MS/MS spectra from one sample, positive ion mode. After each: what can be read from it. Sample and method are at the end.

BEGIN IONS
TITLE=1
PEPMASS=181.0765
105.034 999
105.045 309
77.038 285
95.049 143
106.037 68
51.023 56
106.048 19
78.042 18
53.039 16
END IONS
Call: Tentative composition C12H9N2+. The call may need more than this one scan. Some main peaks are unassigned, so the spectrum may be mixed. Retention 3.9 min.

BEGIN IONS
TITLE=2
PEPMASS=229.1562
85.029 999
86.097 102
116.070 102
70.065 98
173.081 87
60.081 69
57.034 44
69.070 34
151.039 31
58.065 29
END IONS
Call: Tentative composition C11H21N2O3+. The call may need more than this one scan. Estimated probability 0.63. Retention 2.9 min.

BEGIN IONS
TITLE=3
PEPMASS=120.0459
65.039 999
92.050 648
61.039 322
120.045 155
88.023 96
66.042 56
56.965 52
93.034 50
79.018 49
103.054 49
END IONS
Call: Losses from the precursor: CO to 92.050. [M+H-H2O]+ of C7H7NO2; probably 2-Aminobenzoic acid, Nc1ccccc1C(=O)O or a near isomer. Estimated probability 0.72. Retention 2.1 min.
Chance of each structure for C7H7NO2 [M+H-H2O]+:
2-Aminobenzoic acid, Nc1ccccc1C(=O)O: 0.23
something else: 0.77

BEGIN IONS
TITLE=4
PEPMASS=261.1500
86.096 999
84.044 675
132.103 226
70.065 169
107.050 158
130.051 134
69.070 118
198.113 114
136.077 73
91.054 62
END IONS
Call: Small ions: 86.096 C5H12N+, 70.065 C4H8N+, 69.070 C5H9+. No formula scored well. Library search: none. Retention 3.1 min.

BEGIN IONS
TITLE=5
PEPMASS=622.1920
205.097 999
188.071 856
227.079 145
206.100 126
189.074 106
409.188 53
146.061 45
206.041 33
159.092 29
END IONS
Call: Ranked ion formulas (unconfirmed): C25H37NO15P+ 0.14. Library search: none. Retention 3.5 min.

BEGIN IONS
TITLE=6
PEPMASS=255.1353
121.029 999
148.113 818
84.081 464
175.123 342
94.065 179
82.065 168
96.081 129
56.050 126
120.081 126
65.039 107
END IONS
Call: Tentative composition C12H19N2O4+. Estimated probability 0.78. Retention 2.5 min.

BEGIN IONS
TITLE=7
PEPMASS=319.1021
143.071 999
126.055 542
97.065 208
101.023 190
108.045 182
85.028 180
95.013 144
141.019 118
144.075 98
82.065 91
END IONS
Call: Losses from the precursor: C6H8O6 to 143.071. Ion C13H19O9+, likely [M+H]+ of C13H18O9; structure open. Estimated probability 0.84. Retention 3.6 min.
Chance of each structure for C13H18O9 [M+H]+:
CCC1OC(C)=C(OC2OC(C(=O)O)C(O)C(O)C2O)C1=O (in silico): 0.11
CC1=C(OC2OC(C(=O)O)C(O)C(O)C2O)C(=O)CC(C)O1 (in silico): 0.04
something else: 0.85

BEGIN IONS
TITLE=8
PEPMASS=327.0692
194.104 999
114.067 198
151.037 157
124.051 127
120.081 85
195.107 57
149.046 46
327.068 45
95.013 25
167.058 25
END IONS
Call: Losses from the precursor: C6H8O6 to 151.037. Ion formula C12H16NaO9+; adduct and structure open. Another ion of the same compound would help confirm this. Some main peaks are unassigned, so the spectrum may be mixed. Retention 1.9 min.

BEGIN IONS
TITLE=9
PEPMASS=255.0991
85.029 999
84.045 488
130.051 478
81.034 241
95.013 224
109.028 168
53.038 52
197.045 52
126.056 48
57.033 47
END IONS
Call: Tentative composition C11H15N2O5+. Estimated probability 0.62. Retention 1.9 min.

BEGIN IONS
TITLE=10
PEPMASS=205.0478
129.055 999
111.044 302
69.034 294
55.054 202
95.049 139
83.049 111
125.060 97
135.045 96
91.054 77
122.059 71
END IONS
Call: Tentative composition C9H10NaO4+. Estimated probability 0.56. Retention 3.0 min.

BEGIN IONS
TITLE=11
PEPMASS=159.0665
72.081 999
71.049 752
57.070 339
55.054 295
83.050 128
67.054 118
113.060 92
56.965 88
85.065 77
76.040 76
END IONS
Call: Ion C7H11O4+, likely [M+H]+ of C7H10O4; structure open. Estimated probability 0.76. Retention 2.8 min.

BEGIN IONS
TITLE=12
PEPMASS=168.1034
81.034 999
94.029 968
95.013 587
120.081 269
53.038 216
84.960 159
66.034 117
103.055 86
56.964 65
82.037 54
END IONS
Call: Tentative composition C9H14NO2+. Estimated probability 0.60. Retention 2.0 min.

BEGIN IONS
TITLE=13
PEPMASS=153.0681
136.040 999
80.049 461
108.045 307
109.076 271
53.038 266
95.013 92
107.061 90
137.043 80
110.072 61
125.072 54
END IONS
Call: Losses from the precursor: NH3 to 136.040, CH3NO to 108.045. Ion C7H9N2O2+, likely [M+H]+ of C7H8N2O2; structure open. Estimated probability 0.88. Retention 2.0 min.
Chance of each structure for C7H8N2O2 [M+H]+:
N1-Methyl-4-pyridone-3-carboxamide, Cn1ccc(=O)c(C(N)=O)c1: 0.29
something else: 0.71

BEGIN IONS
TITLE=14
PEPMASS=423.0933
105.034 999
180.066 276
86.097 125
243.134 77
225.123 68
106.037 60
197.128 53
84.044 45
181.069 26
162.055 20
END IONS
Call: Small ions: 86.097 C5H12N+. Ranked ion formulas (unconfirmed): C13H20N4O10P+ 0.11. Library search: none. Retention 3.9 min.

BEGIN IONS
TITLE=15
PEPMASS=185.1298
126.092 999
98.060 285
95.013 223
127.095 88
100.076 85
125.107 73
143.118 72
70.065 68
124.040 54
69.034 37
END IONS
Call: [M+H]+ of C9H16N2O2, probably N-[3-(2-oxopyrrolidin-1-yl)propyl]acetamide, CC(=O)NCCCN1CCCC1=O. Class: Pyrrolidines. Estimated probability 0.76. Retention 1.9 min.
Chance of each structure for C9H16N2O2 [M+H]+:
N-[3-(2-oxopyrrolidin-1-yl)propyl]acetamide, CC(=O)NCCCN1CCCC1=O: 0.76
something else: 0.24

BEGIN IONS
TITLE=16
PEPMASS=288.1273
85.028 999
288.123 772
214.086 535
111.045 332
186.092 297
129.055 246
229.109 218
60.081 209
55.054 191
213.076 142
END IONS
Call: Small ions: 60.081 C3H10N+, 55.054 C4H7+. Ranked ion formulas (unconfirmed): C16H18NO4+ 0.26. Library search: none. Retention 2.1 min.

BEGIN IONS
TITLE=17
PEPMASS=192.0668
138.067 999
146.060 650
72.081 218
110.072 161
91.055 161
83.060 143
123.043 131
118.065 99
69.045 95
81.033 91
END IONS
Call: Losses from the precursor: CH2O2 to 146.060. Tentatively (2-oxo-2,3-dihydro-1H-indol-3-yl)acetic acid, O=C(O)CC1C(O)=Nc2ccccc21 (C10H9NO3, [M+H]+). Class: Indoles and derivatives. Estimated probability 0.69. Retention 3.7 min.
Chance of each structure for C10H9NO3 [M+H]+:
(2-oxo-2,3-dihydro-1H-indol-3-yl)acetic acid, O=C(O)CC1C(O)=Nc2ccccc21: 0.69
3-hydroxy-3,4-dihydro-1H-1-benzazepine-2,5-dione, O=C1CC(O)C(=O)Nc2ccccc21: 0.05
something else: 0.26

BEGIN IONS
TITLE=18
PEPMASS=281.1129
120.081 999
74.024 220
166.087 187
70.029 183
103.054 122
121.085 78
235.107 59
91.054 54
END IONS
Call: Tentatively beta-aspartyl-phenylalanine, NC(CC(=O)NC(Cc1ccccc1)C(=O)O)C(=O)O (C13H16N2O5, [M+H]+). Estimated probability 0.53. Retention 3.6 min.
Chance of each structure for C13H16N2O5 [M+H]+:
beta-aspartyl-phenylalanine, NC(CC(=O)NC(Cc1ccccc1)C(=O)O)C(=O)O: 0.53
Asp-Phe, NC(CC(=O)O)C(=O)NC(Cc1ccccc1)C(=O)O: 0.06
something else: 0.41

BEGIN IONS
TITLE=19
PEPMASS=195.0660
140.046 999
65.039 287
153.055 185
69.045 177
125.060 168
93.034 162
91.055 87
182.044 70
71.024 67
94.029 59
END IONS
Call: Losses from the precursor: C2H2O to 153.055. [M+H]+ of C10H10O4; a weak lead is Vanillin acetate, COc1cc(C=O)ccc1OC(C)=O or something close to it. Estimated probability 0.52. Retention 2.4 min.
Chance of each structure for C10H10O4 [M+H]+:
Vanillin acetate, COc1cc(C=O)ccc1OC(C)=O: 0.19
something else: 0.81

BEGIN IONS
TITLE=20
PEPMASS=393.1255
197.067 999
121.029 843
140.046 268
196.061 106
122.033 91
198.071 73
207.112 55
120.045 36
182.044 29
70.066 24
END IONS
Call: Tentative composition C14H17N8O6+. Another ion of the same compound would help confirm this. Estimated probability 0.67. Retention 2.1 min.

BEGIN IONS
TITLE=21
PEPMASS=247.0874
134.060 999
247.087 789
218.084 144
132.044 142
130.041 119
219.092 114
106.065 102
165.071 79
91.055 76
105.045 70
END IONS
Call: Losses from the precursor: CO to 219.092. Ion formula C16H11N2O+; adduct and structure open. Another ion of the same compound would help confirm this. Retention 3.5 min.

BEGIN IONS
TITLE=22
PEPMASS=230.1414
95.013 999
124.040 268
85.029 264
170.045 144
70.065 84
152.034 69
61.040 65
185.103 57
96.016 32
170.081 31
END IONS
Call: Small ions: 70.065 C4H8N+. Ranked ion formulas (unconfirmed): C11H20NO4+ 0.20. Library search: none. Retention 1.9 min.

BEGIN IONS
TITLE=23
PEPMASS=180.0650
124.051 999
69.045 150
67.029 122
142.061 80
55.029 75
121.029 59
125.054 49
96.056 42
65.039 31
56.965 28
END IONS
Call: Ranked ion formulas (unconfirmed): C9H10NO3+ 0.68. If right, neutral C9H9NO3, [M+H]+. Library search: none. Retention 2.6 min.

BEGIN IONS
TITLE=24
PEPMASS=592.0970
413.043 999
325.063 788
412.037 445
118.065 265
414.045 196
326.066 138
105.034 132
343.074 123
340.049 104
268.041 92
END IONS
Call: Ranked ion formulas (unconfirmed): C25H22NO16+ 0.35. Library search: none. Retention 3.8 min.

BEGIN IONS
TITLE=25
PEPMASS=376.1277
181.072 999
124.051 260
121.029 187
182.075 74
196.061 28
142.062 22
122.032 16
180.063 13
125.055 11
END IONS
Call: No formula scored well. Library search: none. Retention 2.6 min.

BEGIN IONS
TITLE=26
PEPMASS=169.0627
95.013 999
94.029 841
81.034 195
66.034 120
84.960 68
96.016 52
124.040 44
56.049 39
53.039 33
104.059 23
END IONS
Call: Losses from the precursor: C2H5NO2 to 94.029. Ranked ion formulas (unconfirmed): C7H9N2O3+ 0.35. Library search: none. Retention 2.0 min.

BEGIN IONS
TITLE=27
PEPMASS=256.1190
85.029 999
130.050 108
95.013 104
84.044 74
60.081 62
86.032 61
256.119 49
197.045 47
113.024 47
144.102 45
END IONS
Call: Ion C12H18NO5+, likely [M+H]+ of C12H17NO5; structure open. Estimated probability 0.77. Retention 1.9 min.
Chance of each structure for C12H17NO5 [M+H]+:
2-furoylcarnitine, C[N+](C)(C)CC(CC(=O)[O-])OC(=O)c1ccco1: 0.18
something else: 0.82

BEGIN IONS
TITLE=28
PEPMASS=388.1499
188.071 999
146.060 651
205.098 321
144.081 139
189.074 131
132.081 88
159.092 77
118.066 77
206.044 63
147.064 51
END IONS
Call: Ranked ion formulas (unconfirmed): C19H22N3O6+ 0.12. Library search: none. Retention 3.5 min.

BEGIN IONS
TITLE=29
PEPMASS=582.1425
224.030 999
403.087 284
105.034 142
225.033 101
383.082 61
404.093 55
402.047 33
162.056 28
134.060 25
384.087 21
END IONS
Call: Ranked ion formulas (unconfirmed): C32H24NO10+ 0.14. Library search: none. Retention 3.9 min.

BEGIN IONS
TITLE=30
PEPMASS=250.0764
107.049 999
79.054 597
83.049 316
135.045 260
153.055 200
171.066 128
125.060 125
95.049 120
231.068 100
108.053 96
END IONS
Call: Ranked ion formulas (unconfirmed): C9H16NO5S+ 0.17. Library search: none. Retention 3.1 min.

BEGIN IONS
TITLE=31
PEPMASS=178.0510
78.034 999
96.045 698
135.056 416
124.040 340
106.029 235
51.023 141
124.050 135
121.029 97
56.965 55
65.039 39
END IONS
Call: Ion C9H8NO3+, likely [M+H]+ of C9H7NO3; structure open. Estimated probability 0.80. Retention 2.7 min.

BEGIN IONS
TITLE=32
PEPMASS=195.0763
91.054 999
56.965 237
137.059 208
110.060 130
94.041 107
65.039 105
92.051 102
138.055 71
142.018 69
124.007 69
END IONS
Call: Ion C9H11N2O3+, likely [M+H]+ of C9H10N2O3; structure open. Estimated probability 0.75. Retention 4.2 min.

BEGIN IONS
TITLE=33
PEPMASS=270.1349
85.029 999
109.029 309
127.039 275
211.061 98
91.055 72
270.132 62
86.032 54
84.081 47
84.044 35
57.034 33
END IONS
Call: Ion formula C13H20NO5+; adduct and structure open. This scan alone may not settle the call. Estimated probability 0.94. Retention 4.0 min.

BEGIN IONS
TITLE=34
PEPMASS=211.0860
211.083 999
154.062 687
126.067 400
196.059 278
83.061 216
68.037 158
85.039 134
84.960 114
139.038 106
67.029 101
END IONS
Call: [M+H]+ of C8H10N4O3, probably 1,3,7-trimethyluric acid, Cn1c(=O)c2c(nc(O)n2C)n(C)c1=O. Class: Imidazopyrimidines. Estimated probability 0.84. Retention 3.1 min.
Chance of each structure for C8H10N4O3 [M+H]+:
1,3,7-trimethyluric acid, Cn1c(=O)c2c(nc(O)n2C)n(C)c1=O: 0.84
something else: 0.16

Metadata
Sample origin: Homo sapiens
Mass spectrometer: impact II
Material: urine
Dose: High concentration
Method: reversed-phase, positive mode
Study: MetaboLights MTBLS1572 - GNPS Comparison of Full-Scan, Data-Dependent, and Data-Independent Acquisition Modes in Liquid Chromatography-Mass Spectrometry Based Untargeted Metabolomics.
